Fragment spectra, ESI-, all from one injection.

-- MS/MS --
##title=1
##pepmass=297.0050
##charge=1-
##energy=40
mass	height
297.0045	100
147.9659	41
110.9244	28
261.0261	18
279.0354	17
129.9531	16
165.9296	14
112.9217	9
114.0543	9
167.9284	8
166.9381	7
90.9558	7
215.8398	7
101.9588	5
Reads as inorganic or metal-containing ion. Estimated probability 0.80. Retention 3.2 min.

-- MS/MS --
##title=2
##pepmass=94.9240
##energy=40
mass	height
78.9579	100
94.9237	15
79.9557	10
Reads as inorganic or metal-containing ion. This scan alone may not settle the call. Estimated probability 0.78. Retention 3.2 min.

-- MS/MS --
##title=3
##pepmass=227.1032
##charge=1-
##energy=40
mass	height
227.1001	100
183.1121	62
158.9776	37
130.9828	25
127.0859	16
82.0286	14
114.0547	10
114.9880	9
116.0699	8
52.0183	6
Neutral losses: CO2 to 183.1121. No formula scored well. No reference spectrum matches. Retention 3.2 min.

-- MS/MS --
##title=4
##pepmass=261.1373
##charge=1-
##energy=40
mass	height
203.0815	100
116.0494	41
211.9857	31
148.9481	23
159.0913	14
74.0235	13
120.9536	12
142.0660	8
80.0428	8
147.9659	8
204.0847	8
Reads as inorganic or metal-containing ion. This scan alone may not settle the call. Estimated probability 0.78. The spectrum may be mixed. Retention 3.2 min.

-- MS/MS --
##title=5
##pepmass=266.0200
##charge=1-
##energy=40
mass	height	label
198.0321	100	C9H9ClNO2- (loss of CHNaO2)
135.0303	74
181.0049	23	C9H6ClO2- (loss of CH4NNaO2)
200.0296	18
72.0079	14	C2H2NO2-
266.0194	12	precursor
125.0148	7	C7H6Cl-
162.0543	7	C9H8NO2-
199.0343	7
Tentatively 2-Chloro-phenylalanine, NC(Cc1ccccc1Cl)C(=O)O (C9H10ClNO2, [M-H+HCOONa]-). This ion alone may not settle the call. Estimated probability 0.66. Retention 3.3 min.

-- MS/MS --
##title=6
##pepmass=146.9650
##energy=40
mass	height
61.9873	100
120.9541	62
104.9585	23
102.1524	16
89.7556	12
Reads as inorganic or metal-containing ion. This scan alone may not settle the call. Estimated probability 0.78. Retention 3.3 min.

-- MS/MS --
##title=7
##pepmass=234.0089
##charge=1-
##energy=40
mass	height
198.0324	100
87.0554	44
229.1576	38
Best ion formula, uncertain: C9H10Cl2NO2-. This scan alone may not settle the call. Retention 3.3 min.

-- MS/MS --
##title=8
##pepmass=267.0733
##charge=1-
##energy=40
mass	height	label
135.0302	100	C5H3N4O- from *n1cnc2c(=O)nc[nH]c21
267.0729	51	precursor
200.0294	48	C6H6N3O5- (loss of C4H5N)
199.0351	13	C7H7N2O5- (loss of C3H4N2)
183.0023	7
136.0322	6
92.0242	6	C4H2N3-
72.0077	6	C2H2NO2-
127.0128	5
182.0096	4
108.0200	4	C4H2N3O-
Likely Inosine, O=c1nc[nH]c2c1ncn2C1OC(CO)C(O)C1O (C10H12N4O5, [M-H]-). Estimated probability 0.73. Retention 3.3 min.
Candidates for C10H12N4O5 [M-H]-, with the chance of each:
  Inosine, O=c1nc[nH]c2c1ncn2C1OC(CO)C(O)C1O (0.73)
  Allopurinol riboside, OCC1OC(n2ncc3c(O)ncnc32)C(O)C1O (0.06)
  2-(hydroxymethyl)-5-(7H-purin-6-yloxy)oxolane-3,4-diol, OCC1OC(Oc2ncnc3nc[nH]c23)C(O)C1O (0.04)
  2-(hydroxymethyl)-5-(2-hydroxypurin-9-yl)oxolane-3,4-diol, O=c1nc2c(c[nH]1)ncn2C1OC(CO)C(O)C1O (0.03)
  other (0.14)

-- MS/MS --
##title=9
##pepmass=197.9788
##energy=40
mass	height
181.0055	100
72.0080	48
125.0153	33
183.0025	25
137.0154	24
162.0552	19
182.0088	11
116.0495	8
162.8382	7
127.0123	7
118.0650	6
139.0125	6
No formula scored well. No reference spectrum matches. The spectrum may be mixed. Retention 3.3 min.

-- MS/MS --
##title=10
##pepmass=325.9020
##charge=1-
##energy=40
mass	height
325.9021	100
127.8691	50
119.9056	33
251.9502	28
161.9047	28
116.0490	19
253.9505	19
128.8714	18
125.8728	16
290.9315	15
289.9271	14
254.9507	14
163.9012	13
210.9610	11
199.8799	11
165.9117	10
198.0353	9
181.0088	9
Reads as inorganic or metal-containing ion. Estimated probability 0.80. Retention 3.3 min.

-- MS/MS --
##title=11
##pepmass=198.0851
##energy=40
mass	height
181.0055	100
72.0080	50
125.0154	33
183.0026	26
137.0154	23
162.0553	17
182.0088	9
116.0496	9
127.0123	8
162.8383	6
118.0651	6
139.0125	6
No formula scored well. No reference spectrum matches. The spectrum may be mixed. Retention 3.3 min.

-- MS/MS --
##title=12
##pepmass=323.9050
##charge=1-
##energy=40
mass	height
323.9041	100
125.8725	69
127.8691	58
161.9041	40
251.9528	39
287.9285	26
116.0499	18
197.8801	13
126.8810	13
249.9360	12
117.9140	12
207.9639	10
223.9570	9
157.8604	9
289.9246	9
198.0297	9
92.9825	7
Reads as inorganic or metal-containing ion. Estimated probability 0.80. Retention 3.3 min.

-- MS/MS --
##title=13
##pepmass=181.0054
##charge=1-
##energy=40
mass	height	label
181.0051	100	precursor
137.0153	83	C8H6Cl- (loss of CO2)
163.0378	25
139.0120	16
135.0438	16
138.0185	9
119.0490	9
61.9874	5
70.9231	4
Best ion formula, uncertain: C9H6ClO2-. Possibly formed in the source. Estimated probability 0.53. Retention 3.3 min.

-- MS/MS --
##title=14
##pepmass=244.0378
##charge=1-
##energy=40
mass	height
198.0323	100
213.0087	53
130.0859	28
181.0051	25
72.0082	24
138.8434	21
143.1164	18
Best ion formula, uncertain: C10H11ClNO4-. This scan alone may not settle the call. Retention 3.3 min.

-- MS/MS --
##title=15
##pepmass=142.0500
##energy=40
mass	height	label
84.0444	100	C4H6NO- (loss of C2H2O2)
112.0399	41	C5H6NO2- (loss of CH2O)
115.4071	18
Likely formula C6H9NO3 ([M-H]-, ion C6H8NO3-). Estimated probability 0.98. Retention 3.3 min.
Candidates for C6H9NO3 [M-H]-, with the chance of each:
  Acetyl-homoserine lactone, CC(=O)NC1CCOC1=O (0.23)
  N-(2-hydroxyacetyl)-2-methylprop-2-enamide, C=C(C)C(=O)NC(=O)CO (0.05)
  N-[(3S)-3-methyl-2-oxooxolan-3-yl]formamide, CC1(NC=O)CCOC1=O (0.03)
  other (0.69)

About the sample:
Organism: Homo sapiens
Instrument: Thermo Q Exactive HF-X Orbitrap
Study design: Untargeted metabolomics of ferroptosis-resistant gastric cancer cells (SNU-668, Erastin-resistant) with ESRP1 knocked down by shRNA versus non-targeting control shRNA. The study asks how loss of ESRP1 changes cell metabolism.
Genotype: non-targeting control shRNA
Method: negative ion mode
Strain: SNU-668 Erastin-resistant
Material: gastric cancer cells
Run details: treatment: Control
Project: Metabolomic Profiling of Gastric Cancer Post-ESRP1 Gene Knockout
